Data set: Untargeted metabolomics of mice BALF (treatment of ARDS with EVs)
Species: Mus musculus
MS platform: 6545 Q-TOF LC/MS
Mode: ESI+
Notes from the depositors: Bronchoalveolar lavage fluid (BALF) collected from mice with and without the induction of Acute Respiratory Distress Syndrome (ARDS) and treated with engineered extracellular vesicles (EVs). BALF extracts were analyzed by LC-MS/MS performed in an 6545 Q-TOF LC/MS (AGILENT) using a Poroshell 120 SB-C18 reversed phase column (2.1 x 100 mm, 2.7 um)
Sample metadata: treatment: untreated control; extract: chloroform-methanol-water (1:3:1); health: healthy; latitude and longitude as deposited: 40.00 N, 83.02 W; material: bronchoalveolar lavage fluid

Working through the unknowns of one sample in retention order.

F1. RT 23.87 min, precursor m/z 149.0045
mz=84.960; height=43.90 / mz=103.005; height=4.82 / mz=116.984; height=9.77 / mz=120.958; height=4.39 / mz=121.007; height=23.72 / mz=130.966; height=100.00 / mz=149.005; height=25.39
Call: Likely inorganic or metal-containing ion. Estimated probability 0.80.

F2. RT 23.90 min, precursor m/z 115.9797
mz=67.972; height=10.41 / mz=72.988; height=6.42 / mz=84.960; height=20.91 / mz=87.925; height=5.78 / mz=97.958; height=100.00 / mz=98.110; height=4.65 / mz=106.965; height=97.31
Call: Likely inorganic or metal-containing ion. Estimated probability 0.80.

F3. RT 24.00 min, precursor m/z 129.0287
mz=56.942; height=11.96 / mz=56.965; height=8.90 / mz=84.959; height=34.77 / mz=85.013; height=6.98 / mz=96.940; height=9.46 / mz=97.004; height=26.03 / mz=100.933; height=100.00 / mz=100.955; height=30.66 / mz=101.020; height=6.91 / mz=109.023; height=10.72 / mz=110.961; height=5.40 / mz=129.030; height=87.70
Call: Likely inorganic or metal-containing ion. Estimated probability 0.80.

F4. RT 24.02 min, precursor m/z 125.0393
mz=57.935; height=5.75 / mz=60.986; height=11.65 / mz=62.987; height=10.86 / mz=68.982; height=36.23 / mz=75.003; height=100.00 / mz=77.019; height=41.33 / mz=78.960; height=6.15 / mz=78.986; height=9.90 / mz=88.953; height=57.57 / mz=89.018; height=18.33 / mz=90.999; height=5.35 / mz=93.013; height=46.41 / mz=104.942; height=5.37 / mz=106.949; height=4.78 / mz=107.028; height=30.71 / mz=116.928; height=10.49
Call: Probably not a sample metabolite as such: aluminium adduct ion, AlC2H10O4+. Estimated probability 0.68.

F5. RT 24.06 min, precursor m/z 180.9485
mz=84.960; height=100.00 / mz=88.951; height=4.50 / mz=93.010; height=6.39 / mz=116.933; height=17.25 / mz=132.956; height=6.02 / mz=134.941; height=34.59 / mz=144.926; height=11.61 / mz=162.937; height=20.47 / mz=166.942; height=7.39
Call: Likely inorganic or metal-containing ion. Estimated probability 0.80.

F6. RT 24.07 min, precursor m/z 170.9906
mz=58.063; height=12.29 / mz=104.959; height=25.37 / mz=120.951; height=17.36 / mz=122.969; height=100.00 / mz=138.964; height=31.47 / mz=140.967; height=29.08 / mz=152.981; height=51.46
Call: Likely inorganic or metal-containing ion. Estimated probability 0.80.

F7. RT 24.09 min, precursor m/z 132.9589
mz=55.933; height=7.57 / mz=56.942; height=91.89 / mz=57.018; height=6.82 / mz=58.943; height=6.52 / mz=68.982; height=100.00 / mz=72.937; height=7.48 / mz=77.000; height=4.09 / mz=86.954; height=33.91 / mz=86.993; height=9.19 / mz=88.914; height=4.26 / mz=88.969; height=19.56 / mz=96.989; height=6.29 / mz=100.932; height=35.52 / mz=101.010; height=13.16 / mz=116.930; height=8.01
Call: Likely inorganic or metal-containing ion. Estimated probability 0.80.

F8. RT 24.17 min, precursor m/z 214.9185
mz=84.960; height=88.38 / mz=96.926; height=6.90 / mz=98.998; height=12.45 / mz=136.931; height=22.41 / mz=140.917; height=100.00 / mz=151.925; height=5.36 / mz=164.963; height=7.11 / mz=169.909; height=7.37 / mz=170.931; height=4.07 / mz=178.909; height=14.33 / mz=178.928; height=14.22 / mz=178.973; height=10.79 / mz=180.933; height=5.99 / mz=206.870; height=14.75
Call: Likely inorganic or metal-containing ion. Estimated probability 0.80.

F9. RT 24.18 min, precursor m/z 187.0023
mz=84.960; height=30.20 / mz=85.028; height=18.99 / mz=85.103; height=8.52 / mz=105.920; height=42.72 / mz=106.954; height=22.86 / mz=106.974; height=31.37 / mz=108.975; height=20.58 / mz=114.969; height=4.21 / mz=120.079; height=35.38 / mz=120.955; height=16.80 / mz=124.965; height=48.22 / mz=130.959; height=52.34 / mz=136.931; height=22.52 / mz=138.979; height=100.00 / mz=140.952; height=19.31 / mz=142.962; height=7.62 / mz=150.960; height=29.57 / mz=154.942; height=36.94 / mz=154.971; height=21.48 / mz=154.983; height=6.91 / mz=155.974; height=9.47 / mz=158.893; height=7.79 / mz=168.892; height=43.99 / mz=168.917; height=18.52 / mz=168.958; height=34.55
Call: Likely inorganic or metal-containing ion. Estimated probability 0.65.

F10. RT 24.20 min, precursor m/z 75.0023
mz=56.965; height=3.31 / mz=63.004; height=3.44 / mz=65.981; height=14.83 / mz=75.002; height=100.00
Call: Likely inorganic or metal-containing ion. A better scan would help confirm this. Estimated probability 0.78.

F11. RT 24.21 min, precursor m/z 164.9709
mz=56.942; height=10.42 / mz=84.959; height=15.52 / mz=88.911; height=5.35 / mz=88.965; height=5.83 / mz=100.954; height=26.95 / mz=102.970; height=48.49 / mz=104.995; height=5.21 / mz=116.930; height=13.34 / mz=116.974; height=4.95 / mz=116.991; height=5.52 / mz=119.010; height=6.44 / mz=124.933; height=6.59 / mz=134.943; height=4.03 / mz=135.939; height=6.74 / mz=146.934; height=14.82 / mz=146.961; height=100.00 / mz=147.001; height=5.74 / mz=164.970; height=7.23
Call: Likely inorganic or metal-containing ion. Estimated probability 0.80.

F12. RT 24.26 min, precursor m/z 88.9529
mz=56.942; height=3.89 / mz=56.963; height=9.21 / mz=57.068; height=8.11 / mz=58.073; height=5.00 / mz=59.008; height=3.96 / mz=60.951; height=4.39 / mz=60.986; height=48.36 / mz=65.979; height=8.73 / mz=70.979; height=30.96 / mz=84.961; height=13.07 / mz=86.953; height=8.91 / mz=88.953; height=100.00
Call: Likely inorganic or metal-containing ion. Estimated probability 0.80.

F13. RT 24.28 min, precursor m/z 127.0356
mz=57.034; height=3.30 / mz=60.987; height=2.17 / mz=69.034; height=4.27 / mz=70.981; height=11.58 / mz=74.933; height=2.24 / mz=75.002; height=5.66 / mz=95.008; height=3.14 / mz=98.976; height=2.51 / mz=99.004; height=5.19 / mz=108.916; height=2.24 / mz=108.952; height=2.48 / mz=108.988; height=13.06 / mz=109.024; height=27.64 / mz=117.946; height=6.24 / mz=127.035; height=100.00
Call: Probably not a sample metabolite as such: magnesium adduct ion, MgC3H7N2O2+. A better scan would help confirm this. Estimated probability 0.66.

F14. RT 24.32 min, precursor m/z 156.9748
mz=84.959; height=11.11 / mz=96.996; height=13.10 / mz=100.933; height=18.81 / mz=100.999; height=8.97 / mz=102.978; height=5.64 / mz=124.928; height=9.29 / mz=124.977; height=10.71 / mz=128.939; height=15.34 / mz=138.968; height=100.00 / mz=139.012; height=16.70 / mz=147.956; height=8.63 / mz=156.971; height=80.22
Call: Likely inorganic or metal-containing ion. Estimated probability 0.65.

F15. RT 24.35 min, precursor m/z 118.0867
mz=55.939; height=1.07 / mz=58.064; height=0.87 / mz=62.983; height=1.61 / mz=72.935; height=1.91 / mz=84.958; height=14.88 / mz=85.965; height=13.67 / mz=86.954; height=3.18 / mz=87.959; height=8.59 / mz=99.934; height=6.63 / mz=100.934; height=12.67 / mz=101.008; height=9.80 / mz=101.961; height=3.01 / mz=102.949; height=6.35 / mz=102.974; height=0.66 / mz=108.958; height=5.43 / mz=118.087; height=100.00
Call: Tentative composition C5H12NO2+.

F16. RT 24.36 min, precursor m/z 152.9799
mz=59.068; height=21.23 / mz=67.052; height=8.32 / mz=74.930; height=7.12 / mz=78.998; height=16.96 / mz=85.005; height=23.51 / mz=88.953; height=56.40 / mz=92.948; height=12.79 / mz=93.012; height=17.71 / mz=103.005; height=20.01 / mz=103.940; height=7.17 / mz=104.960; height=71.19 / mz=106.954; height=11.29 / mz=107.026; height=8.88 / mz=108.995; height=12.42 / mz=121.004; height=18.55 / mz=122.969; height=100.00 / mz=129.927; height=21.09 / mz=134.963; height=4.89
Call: Likely inorganic or metal-containing ion. A better scan would help confirm this. Estimated probability 0.78.
